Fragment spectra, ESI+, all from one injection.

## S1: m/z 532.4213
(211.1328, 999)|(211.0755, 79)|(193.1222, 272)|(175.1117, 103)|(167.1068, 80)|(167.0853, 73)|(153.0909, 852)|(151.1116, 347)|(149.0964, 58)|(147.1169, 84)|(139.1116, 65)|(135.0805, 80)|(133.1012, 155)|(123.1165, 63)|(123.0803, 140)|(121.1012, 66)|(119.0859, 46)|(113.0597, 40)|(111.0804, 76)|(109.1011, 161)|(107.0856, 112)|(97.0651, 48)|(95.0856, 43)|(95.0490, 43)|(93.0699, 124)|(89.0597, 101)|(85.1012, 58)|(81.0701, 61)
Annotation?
Likely formula C29H54O7 ([M+NH4]+, ion C29H58NO7+). Retention time: 708 s.
Fragment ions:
  211.1328 C12H19O3+
  193.1222 C12H17O2+
  175.1117 C12H15O+
  167.1068 C10H15O2+
  167.0853 C13H11+
  153.0909 C9H13O2+
  151.1116 C10H15O+
  149.0964 C10H13O+
  147.1169 C11H15+
  139.1116 C9H15O+
  135.0805 C9H11O+
  133.1012 C10H13+
  123.1165 C9H15+
  123.0803 C8H11O+
  121.1012 C9H13+
  119.0859 C9H11+
  113.0597 C6H9O2+
  111.0804 C7H11O+
  109.1011 C8H13+
  107.0856 C8H11+
  97.0651 C6H9O+
  95.0856 C7H11+
  95.0490 C6H7O+
  93.0699 C7H9+
  85.1012 C6H13+
  81.0701 C6H9+

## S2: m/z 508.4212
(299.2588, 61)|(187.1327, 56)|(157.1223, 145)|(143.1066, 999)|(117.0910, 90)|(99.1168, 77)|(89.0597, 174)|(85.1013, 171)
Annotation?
Best ion formula, uncertain: C27H58NO7+. Retention time: 697 s.
Fragment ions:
  187.1327 C10H19O3+
  157.1223 C9H17O2+
  143.1066 C8H15O2+
  117.0910 C6H13O2+
  99.1168 C7H15+
  85.1013 C6H13+

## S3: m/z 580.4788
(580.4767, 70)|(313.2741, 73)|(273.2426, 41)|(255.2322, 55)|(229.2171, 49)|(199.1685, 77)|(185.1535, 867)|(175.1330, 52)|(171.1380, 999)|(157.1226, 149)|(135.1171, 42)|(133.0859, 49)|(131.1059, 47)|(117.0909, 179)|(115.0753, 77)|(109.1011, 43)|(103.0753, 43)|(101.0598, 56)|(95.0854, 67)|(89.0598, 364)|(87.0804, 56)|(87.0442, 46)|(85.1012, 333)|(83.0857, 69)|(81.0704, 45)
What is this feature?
Tentatively CCCCCCCCCCOCCOCCOCCOCCOCCOCCOC(=O)CCCCCCCC or a related isomer (C31H62O8, [M+NH4]+). Retention time: 721 s.
Candidates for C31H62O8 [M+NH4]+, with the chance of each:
  CCCCCCCCCCOCCOCCOCCOCCOCCOCCOC(=O)CCCCCCCC, p=0.11
  other, p=0.89
Fragment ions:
  580.4767 C31H66NO8+ (precursor)
  313.2741 C19H37O3+
  273.2426 C16H33O3+
  255.2322 C16H31O2+
  199.1685 C12H23O2+
  185.1535 C11H21O2+
  175.1330 C9H19O3+
  171.1380 C10H19O2+
  157.1226 C9H17O2+
  135.1171 C10H15+
  131.1059 C7H15O2+
  117.0909 C6H13O2+
  115.0753 C6H11O2+
  109.1011 C8H13+
  103.0753 C5H11O2+
  101.0598 C5H9O2+
  95.0854 C7H11+
  87.0804 C5H11O+
  87.0442 C4H7O2+
  85.1012 C6H13+
  83.0857 C6H11+
  81.0704 C6H9+

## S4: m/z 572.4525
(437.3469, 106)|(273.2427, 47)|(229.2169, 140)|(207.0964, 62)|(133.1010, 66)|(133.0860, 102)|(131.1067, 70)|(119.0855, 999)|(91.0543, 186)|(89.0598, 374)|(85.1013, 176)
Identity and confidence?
Best ion formula, uncertain: C32H62NO7+. Retention time: 700 s.
Fragment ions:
  437.3469 C23H49O7+
  273.2427 C16H33O3+
  229.2169 C14H29O2+
  133.1010 C10H13+
  131.1067 C7H15O2+
  119.0855 C9H11+
  91.0543 C7H7+
  85.1013 C6H13+

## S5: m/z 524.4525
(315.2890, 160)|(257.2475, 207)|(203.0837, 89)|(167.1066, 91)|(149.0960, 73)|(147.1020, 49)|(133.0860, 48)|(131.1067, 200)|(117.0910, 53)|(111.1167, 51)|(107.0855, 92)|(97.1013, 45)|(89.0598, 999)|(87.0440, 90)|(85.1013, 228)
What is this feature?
Tentatively CCCCCCCCCCCCCCOCC(C)OCC(C)OCCOCCOCCOCCO or a related isomer (C28H58O7, [M+NH4]+). Class: Organooxygen compounds. Retention time: 700 s.
Fragment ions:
  257.2475 C16H33O2+
  167.1066 C10H15O2+
  149.0960 C10H13O+
  147.1020 C7H15O3+
  131.1067 C7H15O2+
  117.0910 C6H13O2+
  111.1167 C8H15+
  107.0855 C8H11+
  97.1013 C7H13+
  87.0440 C4H7O2+
  85.1013 C6H13+

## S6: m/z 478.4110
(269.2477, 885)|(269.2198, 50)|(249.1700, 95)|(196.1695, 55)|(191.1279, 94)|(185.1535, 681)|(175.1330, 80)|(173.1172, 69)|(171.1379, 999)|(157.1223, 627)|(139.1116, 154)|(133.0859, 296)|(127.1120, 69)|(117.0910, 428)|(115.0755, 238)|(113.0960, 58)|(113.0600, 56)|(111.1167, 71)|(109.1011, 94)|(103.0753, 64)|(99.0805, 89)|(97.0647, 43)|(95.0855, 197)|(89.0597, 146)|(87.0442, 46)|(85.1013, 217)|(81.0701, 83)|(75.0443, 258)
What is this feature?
Best ion formula, uncertain: C26H56NO6+. A better scan would help confirm this. Retention time: 711 s.
Candidates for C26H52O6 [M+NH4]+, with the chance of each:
  2-[2-[2-(2-hydroxyethoxy)ethoxy]ethoxy]ethyl octadecanoate, CCCCCCCCCCCCCCCCCC(=O)OCCOCCOCCOCCO, p=0.27
  other, p=0.73
Fragment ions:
  249.1700 C12H25O5+
  196.1695 C12H22NO+
  191.1279 C9H19O4+
  185.1535 C11H21O2+
  175.1330 C9H19O3+
  173.1172 C9H17O3+
  171.1379 C10H19O2+
  157.1223 C9H17O2+
  139.1116 C9H15O+
  127.1120 C8H15O+
  117.0910 C6H13O2+
  115.0755 C6H11O2+
  113.0960 C7H13O+
  113.0600 C6H9O2+
  111.1167 C8H15+
  109.1011 C8H13+
  103.0753 C5H11O2+
  99.0805 C6H11O+
  97.0647 C6H9O+
  95.0855 C7H11+
  87.0442 C4H7O2+
  85.1013 C6H13+
  81.0701 C6H9+
  75.0443 C3H7O2+

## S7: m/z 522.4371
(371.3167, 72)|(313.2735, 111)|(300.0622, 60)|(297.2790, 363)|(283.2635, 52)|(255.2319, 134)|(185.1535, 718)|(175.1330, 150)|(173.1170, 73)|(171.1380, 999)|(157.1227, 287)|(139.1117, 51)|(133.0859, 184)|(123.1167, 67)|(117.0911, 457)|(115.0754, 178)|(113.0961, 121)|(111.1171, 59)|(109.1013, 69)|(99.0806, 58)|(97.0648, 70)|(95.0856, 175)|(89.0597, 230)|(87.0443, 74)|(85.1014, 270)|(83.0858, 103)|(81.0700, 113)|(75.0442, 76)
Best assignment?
Likely formula C28H56O7 ([M+NH4]+, ion C28H60NO7+). A better scan would help confirm this. Retention time: 708 s.
Fragment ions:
  283.2635 C18H35O2+
  255.2319 C16H31O2+
  185.1535 C11H21O2+
  175.1330 C9H19O3+
  173.1170 C9H17O3+
  171.1380 C10H19O2+
  157.1227 C9H17O2+
  139.1117 C9H15O+
  123.1167 C9H15+
  117.0911 C6H13O2+
  115.0754 C6H11O2+
  113.0961 C7H13O+
  111.1171 C8H15+
  109.1013 C8H13+
  99.0806 C6H11O+
  97.0648 C6H9O+
  95.0856 C7H11+
  87.0443 C4H7O2+
  85.1014 C6H13+
  83.0858 C6H11+
  81.0700 C6H9+
  75.0442 C3H7O2+

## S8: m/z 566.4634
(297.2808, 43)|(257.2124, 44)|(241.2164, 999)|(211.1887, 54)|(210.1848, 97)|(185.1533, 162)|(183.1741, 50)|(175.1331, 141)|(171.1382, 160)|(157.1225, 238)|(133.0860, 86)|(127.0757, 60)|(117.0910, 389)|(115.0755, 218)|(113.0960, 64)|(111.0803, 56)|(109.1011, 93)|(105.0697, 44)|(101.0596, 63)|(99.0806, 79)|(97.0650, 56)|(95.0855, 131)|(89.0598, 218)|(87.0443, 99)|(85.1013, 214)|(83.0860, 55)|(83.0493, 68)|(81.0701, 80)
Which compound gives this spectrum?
Likely formula C30H60O8 ([M+NH4]+, ion C30H64NO8+). A better scan would help confirm this. Retention time: 705 s.
Fragment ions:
  241.2164 C15H29O2+
  210.1848 C13H24NO+
  185.1533 C11H21O2+
  183.1741 C12H23O+
  175.1331 C9H19O3+
  171.1382 C10H19O2+
  157.1225 C9H17O2+
  127.0757 C7H11O2+
  117.0910 C6H13O2+
  115.0755 C6H11O2+
  113.0960 C7H13O+
  111.0803 C7H11O+
  109.1011 C8H13+
  105.0697 C8H9+
  101.0596 C5H9O2+
  99.0806 C6H11O+
  97.0650 C6H9O+
  95.0855 C7H11+
  87.0443 C4H7O2+
  85.1013 C6H13+
  83.0860 C6H11+
  83.0493 C5H7O+
  81.0701 C6H9+

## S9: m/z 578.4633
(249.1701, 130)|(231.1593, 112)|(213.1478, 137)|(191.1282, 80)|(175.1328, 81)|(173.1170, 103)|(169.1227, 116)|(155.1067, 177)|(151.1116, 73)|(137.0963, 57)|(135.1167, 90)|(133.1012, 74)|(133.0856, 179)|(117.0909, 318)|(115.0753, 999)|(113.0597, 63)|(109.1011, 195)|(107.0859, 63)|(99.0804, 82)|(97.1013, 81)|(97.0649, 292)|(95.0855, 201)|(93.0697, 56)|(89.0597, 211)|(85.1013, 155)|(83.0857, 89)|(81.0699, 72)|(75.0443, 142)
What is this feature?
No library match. Tentative formulas, best first: C31H64NO8+, score 0.78. If right, neutral C31H60O8, [M+NH4]+. Under C31H64NO8+: fragments: 249.1701 C12H25O5+, 231.1593 C12H23O4+, 213.1478 C12H21O3+, 191.1282 C9H19O4+, 175.1328 C9H19O3+, 173.1170 C9H17O3+, 169.1227 C10H17O2+, 155.1067 C9H15O2+, 151.1116 C10H15O+, 137.0963 C9H13O+, 135.1167 C10H15+, 133.1012 C10H13+, 117.0909 C6H13O2+, 115.0753 C6H11O2+, 113.0597 C6H9O2+, 109.1011 C8H13+, 107.0859 C8H11+, 99.0804 C6H11O+, 97.1013 C7H13+, 97.0649 C6H9O+, 95.0855 C7H11+, 93.0697 C7H9+, 85.1013 C6H13+, 83.0857 C6H11+, 81.0699 C6H9+, 75.0443 C3H7O2+. Retention time: 698 s.

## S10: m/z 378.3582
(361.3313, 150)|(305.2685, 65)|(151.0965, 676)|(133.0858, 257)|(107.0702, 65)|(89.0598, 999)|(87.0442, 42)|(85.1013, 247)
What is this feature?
Tentatively 2-[2-(2-pentadecoxyethoxy)ethoxy]ethanol, CCCCCCCCCCCCCCCOCCOCCOCCO or a related isomer (C21H44O4, [M+NH4]+). Class: Organooxygen compounds. Retention time: 699 s.
Candidates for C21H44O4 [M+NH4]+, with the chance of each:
  2-[2-(2-pentadecoxyethoxy)ethoxy]ethanol, CCCCCCCCCCCCCCCOCCOCCOCCO, p=0.66
  other, p=0.34
Fragment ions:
  361.3313 C21H45O4+ (NH3 lost)
  305.2685 C17H37O4+ (C4H11N lost)
  151.0965 C6H15O4+
  107.0702 C4H11O3+
  87.0442 C4H7O2+
  85.1013 C6H13+

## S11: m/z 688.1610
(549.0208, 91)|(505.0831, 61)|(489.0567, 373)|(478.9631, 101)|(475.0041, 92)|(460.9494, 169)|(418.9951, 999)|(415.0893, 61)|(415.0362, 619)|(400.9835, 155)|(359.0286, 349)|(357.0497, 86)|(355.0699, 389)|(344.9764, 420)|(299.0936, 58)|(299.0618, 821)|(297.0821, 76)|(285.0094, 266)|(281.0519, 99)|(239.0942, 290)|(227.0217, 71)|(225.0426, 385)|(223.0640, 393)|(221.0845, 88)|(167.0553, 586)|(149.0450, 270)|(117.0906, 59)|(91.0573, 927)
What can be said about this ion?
Reads as siloxane background ion. Retention time: 716 s.

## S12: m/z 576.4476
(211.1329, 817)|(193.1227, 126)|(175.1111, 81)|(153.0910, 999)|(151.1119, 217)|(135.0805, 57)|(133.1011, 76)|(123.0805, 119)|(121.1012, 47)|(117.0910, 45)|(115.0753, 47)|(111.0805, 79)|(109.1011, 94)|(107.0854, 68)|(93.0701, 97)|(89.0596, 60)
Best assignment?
Best ion formula, uncertain: C29H63NNaO8+. Another ion of the same compound would help confirm this. Retention time: 703 s.
Fragment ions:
  211.1329 C12H19O3+
  193.1227 C12H17O2+
  175.1111 C12H15O+
  153.0910 C9H13O2+
  151.1119 C10H15O+
  135.0805 C9H11O+
  133.1011 C10H13+
  123.0805 C8H11O+
  121.1012 C9H13+
  117.0910 C6H13O2+
  115.0753 C6H11O2+
  111.0805 C7H11O+
  109.1011 C8H13+
  107.0854 C8H11+
  93.0701 C7H9+

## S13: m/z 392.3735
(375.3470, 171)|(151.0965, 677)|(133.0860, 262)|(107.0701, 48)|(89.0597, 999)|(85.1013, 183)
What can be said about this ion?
[M+NH4]+ of C22H46O4; probably 2-[2-(2-hexadecoxyethoxy)ethoxy]ethanol, CCCCCCCCCCCCCCCCOCCOCCOCCO or a near isomer. Retention time: 717 s.
Candidates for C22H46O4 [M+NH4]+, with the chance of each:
  2-[2-(2-hexadecoxyethoxy)ethoxy]ethanol, CCCCCCCCCCCCCCCCOCCOCCOCCO, p=0.71
  other, p=0.29
Fragment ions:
  375.3470 C22H47O4+ (NH3 lost)
  151.0965 C6H15O4+
  107.0701 C4H11O3+
  85.1013 C6H13+

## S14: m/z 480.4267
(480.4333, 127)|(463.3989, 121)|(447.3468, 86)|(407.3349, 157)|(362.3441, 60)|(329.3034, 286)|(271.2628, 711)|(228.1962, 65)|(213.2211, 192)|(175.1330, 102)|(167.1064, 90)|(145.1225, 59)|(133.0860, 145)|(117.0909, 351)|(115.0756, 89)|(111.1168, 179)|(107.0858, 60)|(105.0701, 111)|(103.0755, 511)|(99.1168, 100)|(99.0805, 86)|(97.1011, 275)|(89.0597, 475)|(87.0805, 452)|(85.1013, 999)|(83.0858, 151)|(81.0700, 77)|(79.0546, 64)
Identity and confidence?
Likely formula C26H54O6 ([M+NH4]+, ion C26H58NO6+). Retention time: 704 s.
Candidates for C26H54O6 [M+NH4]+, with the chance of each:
  CCCCCCCCCCCCOCCOCC(C)OCC(C)OCC(C)OCC(C)O (in silico), p=0.10
  other, p=0.90
Fragment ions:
  463.3989 C26H55O6+ (NH3 lost)
  228.1962 C13H26NO2+
  213.2211 C14H29O+
  175.1330 C9H19O3+
  167.1064 C10H15O2+
  145.1225 C8H17O2+
  117.0909 C6H13O2+
  115.0756 C6H11O2+
  111.1168 C8H15+
  107.0858 C8H11+
  105.0701 C8H9+
  103.0755 C5H11O2+
  99.1168 C7H15+
  99.0805 C6H11O+
  97.1011 C7H13+
  87.0805 C5H11O+
  85.1013 C6H13+
  83.0858 C6H11+
  81.0700 C6H9+
  79.0546 C6H7+

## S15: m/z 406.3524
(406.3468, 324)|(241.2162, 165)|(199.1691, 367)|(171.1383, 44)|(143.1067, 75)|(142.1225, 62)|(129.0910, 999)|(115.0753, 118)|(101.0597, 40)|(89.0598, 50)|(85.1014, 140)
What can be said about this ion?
Best ion formula, uncertain: C22H48NO5+. Retention time: 699 s.
Fragment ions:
  199.1691 C12H23O2+
  171.1383 C10H19O2+
  143.1067 C8H15O2+
  129.0910 C7H13O2+
  115.0753 C6H11O2+
  101.0597 C5H9O2+
  85.1014 C6H13+

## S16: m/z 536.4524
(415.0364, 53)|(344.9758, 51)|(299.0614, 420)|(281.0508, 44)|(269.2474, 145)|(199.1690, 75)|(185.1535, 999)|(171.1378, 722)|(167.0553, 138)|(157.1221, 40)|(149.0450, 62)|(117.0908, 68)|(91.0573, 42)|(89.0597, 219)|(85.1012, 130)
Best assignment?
Reads as siloxane background ion. Retention time: 724 s.

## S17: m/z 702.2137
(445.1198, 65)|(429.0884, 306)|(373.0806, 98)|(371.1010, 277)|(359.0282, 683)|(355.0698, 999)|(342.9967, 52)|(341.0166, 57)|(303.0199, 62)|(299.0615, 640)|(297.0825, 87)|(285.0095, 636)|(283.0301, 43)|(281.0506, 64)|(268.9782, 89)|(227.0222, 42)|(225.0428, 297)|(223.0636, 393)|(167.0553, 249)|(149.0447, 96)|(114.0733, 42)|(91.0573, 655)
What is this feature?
Reads as siloxane background ion. Retention time: 720 s.

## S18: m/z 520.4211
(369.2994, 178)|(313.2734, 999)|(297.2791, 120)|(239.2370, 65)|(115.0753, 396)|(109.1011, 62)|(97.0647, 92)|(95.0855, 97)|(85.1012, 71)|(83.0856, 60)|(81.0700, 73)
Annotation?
Best ion formula, uncertain: C28H58NO7+. Retention time: 719 s.
Fragment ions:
  313.2734 C19H37O3+
  297.2791 C19H37O2+
  239.2370 C16H31O+
  115.0753 C6H11O2+
  109.1011 C8H13+
  97.0647 C6H9O+
  95.0855 C7H11+
  85.1012 C6H13+
  83.0856 C6H11+
  81.0700 C6H9+

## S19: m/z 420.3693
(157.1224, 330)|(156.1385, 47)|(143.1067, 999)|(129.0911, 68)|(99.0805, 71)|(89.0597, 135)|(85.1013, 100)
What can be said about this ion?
Best ion formula, uncertain: C23H50NO5+. A better scan would help confirm this. Retention time: 706 s.
Fragment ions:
  157.1224 C9H17O2+
  156.1385 C9H18NO+
  143.1067 C8H15O2+
  129.0911 C7H13O2+
  99.0805 C6H11O+
  85.1013 C6H13+

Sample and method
Source given for the study: environmental samples
Mass spectrometer: Q Exactive
Preparation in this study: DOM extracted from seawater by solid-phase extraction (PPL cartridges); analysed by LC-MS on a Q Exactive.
Study design: Non-targeted metabolomics of dissolved organic matter extracted from coral reef seawater in Curacao. The runs are environmental samples with blanks and a pooled QC, and no experimental groups are defined.
Method: Q Exactive LC-MS
Extract: solid-phase extraction (PPL)
Setting: coral reef
Material: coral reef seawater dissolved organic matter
Project: DOM - Curacao Coral Reef
Accession: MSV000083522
